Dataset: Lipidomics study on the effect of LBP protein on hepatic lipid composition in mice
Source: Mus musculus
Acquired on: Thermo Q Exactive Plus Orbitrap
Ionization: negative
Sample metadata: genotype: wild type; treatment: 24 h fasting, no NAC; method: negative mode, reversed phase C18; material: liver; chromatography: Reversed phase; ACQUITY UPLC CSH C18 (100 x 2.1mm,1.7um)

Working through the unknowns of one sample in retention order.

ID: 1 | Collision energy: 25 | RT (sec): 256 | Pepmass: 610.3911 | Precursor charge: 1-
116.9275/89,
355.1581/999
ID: Ranked ion formulas (unconfirmed): C40H52NO4- (62% of fragment height). If right, neutral C40H53NO4, [M-H]-.

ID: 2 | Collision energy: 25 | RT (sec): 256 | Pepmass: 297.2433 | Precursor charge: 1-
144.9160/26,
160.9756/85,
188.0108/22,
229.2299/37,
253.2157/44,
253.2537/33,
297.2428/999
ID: Precursor loses CO2 to 253.2537. Tentative composition C18H33O3-. This scan alone may not settle the call.

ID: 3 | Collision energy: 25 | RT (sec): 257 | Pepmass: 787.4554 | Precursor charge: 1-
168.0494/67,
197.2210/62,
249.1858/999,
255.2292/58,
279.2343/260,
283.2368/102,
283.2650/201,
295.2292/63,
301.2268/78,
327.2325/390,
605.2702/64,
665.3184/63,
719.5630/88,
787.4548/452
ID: C44H68O10P-; most likely C44H69O10P as [M-H]-. No structure assigned. This scan alone may not settle the call. Confidence 0.93.

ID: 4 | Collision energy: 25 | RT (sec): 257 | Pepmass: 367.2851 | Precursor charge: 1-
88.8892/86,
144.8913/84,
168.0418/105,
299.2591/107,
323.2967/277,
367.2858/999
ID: C22H39O4-; most likely C22H40O4 as [M-H]-. No structure assigned.

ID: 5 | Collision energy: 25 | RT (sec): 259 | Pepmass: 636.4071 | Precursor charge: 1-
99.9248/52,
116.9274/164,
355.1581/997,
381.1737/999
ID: Ranked ion formulas (unconfirmed): C42H54NO4- (63% of fragment height).

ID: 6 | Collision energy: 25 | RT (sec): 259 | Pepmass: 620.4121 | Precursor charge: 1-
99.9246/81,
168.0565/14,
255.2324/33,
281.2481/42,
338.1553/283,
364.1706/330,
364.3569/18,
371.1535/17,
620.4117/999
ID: Ranked ion formulas (unconfirmed): C42H54NO3- (71% of fragment height). If right, neutral C42H55NO3, [M-H]-.

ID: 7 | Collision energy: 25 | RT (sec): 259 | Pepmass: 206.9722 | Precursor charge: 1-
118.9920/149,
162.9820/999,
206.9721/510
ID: Likely inorganic or metal-containing ion. This scan alone may not settle the call. Confidence 0.78.

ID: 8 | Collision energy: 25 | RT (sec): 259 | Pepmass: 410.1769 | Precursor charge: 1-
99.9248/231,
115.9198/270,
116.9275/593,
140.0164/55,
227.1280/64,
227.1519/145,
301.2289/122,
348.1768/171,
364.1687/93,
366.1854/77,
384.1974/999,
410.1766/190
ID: Likely iron adduct ion: FeC17H37NO4Cl-. Confidence 0.70.
